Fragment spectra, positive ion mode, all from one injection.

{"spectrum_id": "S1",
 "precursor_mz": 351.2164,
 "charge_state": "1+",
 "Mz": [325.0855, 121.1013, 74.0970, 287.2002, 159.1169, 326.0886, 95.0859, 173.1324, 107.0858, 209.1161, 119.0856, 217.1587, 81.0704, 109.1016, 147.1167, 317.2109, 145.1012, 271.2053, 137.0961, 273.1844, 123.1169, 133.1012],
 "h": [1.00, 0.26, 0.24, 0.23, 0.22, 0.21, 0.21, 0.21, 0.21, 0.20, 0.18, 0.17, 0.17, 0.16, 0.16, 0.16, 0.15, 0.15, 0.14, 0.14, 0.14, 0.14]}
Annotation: Ion C20H31O5+, likely [M+H]+ of C20H30O5; structure open. Elutes at 387 s.
Peak formulas, by exact mass: 81.0704 C6H9+; 95.0859 C7H11+; 107.0858 C8H11+; 109.1016 C8H13+; 119.0856 C9H11+; 123.1169 C9H15+; 137.0961 C9H13O+; 217.1587 C15H21O+; 271.2053 C19H27O+ (loss of CH4O4); 273.1844 C18H25O2+ (loss of C2H6O3); 287.2002 C19H27O2+ (loss of CH2O2 + H2O)

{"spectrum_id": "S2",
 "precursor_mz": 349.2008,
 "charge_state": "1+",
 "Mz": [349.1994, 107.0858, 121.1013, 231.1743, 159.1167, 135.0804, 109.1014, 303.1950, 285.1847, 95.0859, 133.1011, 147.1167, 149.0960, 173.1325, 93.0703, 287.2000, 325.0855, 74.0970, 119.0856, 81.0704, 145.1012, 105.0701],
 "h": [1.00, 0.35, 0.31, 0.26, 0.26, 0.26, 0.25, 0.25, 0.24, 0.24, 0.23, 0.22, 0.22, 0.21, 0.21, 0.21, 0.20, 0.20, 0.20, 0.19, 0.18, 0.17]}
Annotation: Ion C20H29O5+, likely [M+H]+ of C20H28O5; structure open. Elutes at 387 s.
Peak formulas, by exact mass: 81.0704 C6H9+; 93.0703 C7H9+; 95.0859 C7H11+; 105.0701 C8H9+; 107.0858 C8H11+; 109.1014 C8H13+; 119.0856 C9H11+; 135.0804 C9H11O+; 231.1743 C16H23O+; 285.1847 C19H25O2+ (loss of CH2O2 + H2O); 287.2000 C19H27O2+ (loss of CH2O3); 303.1950 C19H27O3+ (loss of CH2O2); 349.1994 C20H29O5+ (precursor)

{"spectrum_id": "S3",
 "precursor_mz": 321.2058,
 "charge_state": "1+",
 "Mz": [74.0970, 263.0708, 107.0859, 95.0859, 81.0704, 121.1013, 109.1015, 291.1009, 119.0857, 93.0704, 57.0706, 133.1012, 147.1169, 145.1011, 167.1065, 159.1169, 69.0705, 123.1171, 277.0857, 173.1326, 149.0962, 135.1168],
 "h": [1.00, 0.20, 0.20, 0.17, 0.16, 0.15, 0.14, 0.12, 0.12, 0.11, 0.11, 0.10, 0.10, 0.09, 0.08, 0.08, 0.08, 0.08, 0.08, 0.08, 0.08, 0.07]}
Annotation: Ion C19H29O4+, likely [M+H]+ of C19H28O4; structure open. Some main peaks are unassigned, so the spectrum may be mixed. Elutes at 388 s.

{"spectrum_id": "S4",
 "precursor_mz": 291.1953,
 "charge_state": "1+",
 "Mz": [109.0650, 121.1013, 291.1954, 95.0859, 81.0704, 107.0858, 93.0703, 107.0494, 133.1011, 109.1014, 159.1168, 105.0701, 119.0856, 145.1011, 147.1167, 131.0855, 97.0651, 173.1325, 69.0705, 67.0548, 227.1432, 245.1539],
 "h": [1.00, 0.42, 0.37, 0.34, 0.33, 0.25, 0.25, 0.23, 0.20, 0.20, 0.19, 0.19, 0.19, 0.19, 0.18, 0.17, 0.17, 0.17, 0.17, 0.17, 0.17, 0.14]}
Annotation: Ion formula C18H27O3+; adduct and structure open. This scan alone may not settle the call. Elutes at 389 s.
Peak formulas, by exact mass: 67.0548 C5H7+; 69.0705 C5H9+; 81.0704 C6H9+; 93.0703 C7H9+; 95.0859 C7H11+; 97.0651 C6H9O+; 105.0701 C8H9+; 107.0494 C7H7O+; 107.0858 C8H11+; 109.0650 C7H9O+; 109.1014 C8H13+; 119.0856 C9H11+; 227.1432 C16H19O+ (loss of C2H8O2); 245.1539 C16H21O2+ (loss of C2H6O); 291.1954 C18H27O3+ (precursor)

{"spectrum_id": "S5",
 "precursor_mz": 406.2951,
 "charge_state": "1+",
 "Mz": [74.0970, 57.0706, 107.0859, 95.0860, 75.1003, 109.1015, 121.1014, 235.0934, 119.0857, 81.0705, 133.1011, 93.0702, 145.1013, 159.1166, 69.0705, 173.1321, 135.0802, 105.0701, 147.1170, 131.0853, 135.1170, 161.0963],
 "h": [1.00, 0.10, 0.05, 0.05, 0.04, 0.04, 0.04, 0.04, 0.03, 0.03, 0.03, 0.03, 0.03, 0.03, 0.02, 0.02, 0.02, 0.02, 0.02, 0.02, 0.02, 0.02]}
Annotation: Ion formula probably C24H40NO4+. Elutes at 389 s.
Peak formulas, by exact mass: 57.0706 C4H9+; 74.0970 C4H12N+; 95.0860 C7H11+; 107.0859 C8H11+

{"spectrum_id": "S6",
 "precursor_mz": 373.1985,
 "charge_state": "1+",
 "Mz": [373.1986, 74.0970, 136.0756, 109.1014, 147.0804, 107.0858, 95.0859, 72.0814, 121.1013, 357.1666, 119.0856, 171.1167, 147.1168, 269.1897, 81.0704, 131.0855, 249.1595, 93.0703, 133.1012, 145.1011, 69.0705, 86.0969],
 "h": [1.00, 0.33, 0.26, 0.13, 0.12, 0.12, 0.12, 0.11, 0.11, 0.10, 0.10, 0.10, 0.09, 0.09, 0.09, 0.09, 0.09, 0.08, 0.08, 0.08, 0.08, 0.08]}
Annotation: Small ions: 136.0756 C8H10NO+, 119.0856 C9H11+, 109.1014 C8H13+, 107.0858 C8H11+, 95.0859 C7H11+, 93.0703 C7H9+, 86.0969 C5H12N+, 81.0704 C6H9+. Commonly read as 136.0756 (tyrosine immonium), 86.0969 (leucine or isoleucine immonium), though other structures fit. No formula scored well. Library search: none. Elutes at 389 s.

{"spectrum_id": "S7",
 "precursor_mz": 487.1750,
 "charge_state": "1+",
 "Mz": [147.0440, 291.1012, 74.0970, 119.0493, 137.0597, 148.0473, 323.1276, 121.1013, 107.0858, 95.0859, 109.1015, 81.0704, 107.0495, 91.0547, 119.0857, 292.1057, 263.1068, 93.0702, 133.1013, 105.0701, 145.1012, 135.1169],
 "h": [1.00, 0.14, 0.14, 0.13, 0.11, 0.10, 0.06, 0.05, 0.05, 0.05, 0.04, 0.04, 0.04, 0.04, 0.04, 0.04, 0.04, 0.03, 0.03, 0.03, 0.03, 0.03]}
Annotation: Ion C29H27O7+, likely [M+H]+ of C29H26O7; structure open. Elutes at 391 s.
Peak formulas, by exact mass: 81.0704 C6H9+; 95.0859 C7H11+; 107.0495 C7H7O+; 107.0858 C8H11+; 109.1015 C8H13+; 119.0493 C8H7O+; 137.0597 C8H9O2+; 147.0440 C9H7O2+; 291.1012 C19H15O3+; 323.1276 C20H19O4+

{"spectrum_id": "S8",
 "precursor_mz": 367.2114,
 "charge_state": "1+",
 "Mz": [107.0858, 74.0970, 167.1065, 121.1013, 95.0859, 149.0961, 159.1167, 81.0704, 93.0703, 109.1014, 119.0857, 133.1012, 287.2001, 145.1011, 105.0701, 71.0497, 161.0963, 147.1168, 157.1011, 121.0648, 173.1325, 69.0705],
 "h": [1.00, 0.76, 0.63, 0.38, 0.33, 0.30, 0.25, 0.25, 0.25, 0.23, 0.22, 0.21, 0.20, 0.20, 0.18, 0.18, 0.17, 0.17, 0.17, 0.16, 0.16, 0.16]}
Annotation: Ion C20H31O6+, likely [M+H]+ of C20H30O6; structure open. Elutes at 392 s.
Peak formulas, by exact mass: 69.0705 C5H9+; 71.0497 C4H7O+; 81.0704 C6H9+; 93.0703 C7H9+; 95.0859 C7H11+; 105.0701 C8H9+; 107.0858 C8H11+; 109.1014 C8H13+; 119.0857 C9H11+; 121.0648 C8H9O+; 161.0963 C11H13O+; 167.1065 C10H15O2+; 287.2001 C19H27O2+ (loss of CH4O4)

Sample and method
Source given for the study: environmental samples
Mass spectrometer: Q Exactive HF
Preparation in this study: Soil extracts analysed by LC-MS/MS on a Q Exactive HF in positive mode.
Setting: forest
Method: positive mode LC-MS/MS, Q Exactive HF
Material: forest soil
Project: Tuebingen Forest Soil Meta-Metabolome
